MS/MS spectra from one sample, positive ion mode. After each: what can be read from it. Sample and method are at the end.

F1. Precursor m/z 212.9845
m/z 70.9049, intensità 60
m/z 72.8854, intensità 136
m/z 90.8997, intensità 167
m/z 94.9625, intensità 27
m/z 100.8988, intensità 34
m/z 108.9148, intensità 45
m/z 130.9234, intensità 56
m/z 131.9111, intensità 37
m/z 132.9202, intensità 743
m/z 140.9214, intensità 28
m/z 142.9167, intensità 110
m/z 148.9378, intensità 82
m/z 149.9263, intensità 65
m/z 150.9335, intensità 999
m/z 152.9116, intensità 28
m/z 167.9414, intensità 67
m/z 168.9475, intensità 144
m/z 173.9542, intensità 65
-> Reads as inorganic or metal-containing ion. It comes off at 99 s.

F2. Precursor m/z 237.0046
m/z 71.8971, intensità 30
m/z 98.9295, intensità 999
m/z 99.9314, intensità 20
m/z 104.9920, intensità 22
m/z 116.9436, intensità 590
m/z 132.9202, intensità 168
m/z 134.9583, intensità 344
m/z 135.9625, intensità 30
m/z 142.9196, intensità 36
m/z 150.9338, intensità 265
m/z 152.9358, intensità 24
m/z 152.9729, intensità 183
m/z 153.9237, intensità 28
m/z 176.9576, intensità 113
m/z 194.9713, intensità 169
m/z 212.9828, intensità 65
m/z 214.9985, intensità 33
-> Reads as inorganic or metal-containing ion. It comes off at 95 s.

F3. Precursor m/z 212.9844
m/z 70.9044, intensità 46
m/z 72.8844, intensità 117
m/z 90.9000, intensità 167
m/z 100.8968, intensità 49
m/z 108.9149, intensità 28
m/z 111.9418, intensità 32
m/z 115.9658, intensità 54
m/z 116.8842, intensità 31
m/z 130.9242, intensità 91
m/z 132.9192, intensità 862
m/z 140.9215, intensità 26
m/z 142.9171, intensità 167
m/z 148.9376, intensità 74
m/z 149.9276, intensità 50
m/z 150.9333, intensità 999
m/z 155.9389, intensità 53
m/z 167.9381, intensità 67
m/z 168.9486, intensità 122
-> Reads as inorganic or metal-containing ion. It comes off at 101 s.

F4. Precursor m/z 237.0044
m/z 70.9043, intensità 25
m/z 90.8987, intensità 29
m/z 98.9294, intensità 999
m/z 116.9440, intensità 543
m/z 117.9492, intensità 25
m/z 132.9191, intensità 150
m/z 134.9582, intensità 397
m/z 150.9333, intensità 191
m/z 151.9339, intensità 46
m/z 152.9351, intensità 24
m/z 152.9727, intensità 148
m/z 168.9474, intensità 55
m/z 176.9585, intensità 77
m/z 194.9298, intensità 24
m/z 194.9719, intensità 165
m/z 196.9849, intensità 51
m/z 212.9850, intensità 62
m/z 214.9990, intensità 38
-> Reads as inorganic or metal-containing ion. It comes off at 99 s.

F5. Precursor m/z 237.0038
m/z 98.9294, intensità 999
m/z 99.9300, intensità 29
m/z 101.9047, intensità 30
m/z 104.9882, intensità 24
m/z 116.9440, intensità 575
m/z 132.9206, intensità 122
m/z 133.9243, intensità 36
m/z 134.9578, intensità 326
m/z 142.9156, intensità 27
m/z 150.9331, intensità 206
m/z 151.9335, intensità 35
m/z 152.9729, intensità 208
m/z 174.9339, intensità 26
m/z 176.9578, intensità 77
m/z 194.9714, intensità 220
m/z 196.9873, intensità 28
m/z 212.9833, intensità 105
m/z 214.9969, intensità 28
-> Reads as inorganic or metal-containing ion. It comes off at 102 s.

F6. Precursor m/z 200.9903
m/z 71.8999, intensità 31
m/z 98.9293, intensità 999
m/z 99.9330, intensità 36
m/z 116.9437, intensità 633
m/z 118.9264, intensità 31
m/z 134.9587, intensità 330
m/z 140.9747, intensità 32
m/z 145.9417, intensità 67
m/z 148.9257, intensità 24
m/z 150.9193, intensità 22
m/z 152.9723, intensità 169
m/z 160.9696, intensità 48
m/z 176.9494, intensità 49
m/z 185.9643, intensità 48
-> Reads as inorganic or metal-containing ion. It comes off at 100 s.

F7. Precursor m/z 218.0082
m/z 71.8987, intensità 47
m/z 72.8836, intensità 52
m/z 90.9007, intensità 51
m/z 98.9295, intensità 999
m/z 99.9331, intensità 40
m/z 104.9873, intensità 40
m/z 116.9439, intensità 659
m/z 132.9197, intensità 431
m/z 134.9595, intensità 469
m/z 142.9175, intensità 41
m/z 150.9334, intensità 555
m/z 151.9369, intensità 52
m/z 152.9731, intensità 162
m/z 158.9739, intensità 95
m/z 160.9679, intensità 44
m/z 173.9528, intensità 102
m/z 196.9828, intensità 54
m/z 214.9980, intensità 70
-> Reads as inorganic or metal-containing ion. It comes off at 98 s.

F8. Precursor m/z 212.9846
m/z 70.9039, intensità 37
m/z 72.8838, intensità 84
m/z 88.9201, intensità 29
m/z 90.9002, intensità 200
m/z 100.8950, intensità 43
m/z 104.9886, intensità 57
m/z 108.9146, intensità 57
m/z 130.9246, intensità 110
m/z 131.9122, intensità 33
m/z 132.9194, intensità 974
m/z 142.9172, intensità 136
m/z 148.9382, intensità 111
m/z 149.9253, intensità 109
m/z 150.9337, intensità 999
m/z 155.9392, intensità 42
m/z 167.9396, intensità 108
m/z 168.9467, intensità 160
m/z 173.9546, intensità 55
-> Reads as inorganic or metal-containing ion. It comes off at 97 s.

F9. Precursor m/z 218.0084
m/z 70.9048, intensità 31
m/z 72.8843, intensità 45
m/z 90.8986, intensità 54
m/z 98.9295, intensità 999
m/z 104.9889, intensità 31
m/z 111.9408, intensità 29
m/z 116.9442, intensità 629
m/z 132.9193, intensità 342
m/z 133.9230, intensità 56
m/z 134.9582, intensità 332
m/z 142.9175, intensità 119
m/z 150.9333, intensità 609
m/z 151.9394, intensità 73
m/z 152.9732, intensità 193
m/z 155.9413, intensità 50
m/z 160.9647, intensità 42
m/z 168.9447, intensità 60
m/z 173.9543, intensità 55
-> Reads as inorganic or metal-containing ion. It comes off at 100 s.

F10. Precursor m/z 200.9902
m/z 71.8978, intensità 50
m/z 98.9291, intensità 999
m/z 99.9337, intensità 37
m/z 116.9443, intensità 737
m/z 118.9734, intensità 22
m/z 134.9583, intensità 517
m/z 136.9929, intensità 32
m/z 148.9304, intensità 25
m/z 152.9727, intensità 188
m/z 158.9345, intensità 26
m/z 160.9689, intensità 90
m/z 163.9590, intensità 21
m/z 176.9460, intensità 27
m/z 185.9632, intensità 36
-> Reads as inorganic or metal-containing ion. It comes off at 94 s.

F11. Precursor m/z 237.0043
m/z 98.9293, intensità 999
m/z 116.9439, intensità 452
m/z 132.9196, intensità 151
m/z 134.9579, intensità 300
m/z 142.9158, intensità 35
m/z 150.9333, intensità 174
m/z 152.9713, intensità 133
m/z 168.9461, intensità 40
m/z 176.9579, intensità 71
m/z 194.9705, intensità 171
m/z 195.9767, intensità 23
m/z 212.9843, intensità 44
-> Reads as inorganic or metal-containing ion. It comes off at 97 s.

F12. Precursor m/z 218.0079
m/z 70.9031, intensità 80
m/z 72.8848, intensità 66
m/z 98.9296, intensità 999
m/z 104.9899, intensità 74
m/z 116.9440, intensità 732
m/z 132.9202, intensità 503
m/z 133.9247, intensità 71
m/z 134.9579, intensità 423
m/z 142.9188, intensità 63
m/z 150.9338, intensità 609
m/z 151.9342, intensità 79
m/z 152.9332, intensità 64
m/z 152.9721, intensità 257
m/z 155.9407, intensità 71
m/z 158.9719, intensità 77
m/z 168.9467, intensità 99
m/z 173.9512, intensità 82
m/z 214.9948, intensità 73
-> Reads as inorganic or metal-containing ion. It comes off at 96 s.

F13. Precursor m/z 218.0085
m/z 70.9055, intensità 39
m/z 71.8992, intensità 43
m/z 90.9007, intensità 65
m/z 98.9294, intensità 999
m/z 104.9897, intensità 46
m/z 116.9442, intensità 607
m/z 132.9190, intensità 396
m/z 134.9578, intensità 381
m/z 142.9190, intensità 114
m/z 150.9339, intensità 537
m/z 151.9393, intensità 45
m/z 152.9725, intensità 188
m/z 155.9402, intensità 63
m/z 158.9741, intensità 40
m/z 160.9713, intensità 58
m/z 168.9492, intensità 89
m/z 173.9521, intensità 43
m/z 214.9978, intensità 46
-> Reads as inorganic or metal-containing ion. It comes off at 95 s.

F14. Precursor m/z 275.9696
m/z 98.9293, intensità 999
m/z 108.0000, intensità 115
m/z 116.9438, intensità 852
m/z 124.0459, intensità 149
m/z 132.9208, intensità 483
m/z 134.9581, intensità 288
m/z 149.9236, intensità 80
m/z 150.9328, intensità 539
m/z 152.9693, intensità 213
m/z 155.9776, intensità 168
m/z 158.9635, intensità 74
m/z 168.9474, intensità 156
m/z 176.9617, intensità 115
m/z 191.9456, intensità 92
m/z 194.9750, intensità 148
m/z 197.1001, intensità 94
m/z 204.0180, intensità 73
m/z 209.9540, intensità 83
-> Reads as inorganic or metal-containing ion. It comes off at 96 s.

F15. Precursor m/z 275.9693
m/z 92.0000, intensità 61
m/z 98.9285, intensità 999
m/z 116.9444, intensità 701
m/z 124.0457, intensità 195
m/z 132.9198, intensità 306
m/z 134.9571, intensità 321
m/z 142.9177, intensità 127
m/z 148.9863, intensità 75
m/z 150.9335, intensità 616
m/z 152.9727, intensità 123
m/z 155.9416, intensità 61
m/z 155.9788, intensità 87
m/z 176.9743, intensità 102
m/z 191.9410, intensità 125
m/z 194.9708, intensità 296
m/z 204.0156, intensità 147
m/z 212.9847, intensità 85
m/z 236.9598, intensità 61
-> Reads as inorganic or metal-containing ion. It comes off at 98 s.

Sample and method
MS platform: impact HD
Run type: blank
Dataset: Human Gut Bacteria Pilot Biotransformation
Tags: Anaerobic bacteria, human gut microbiome
MassIVE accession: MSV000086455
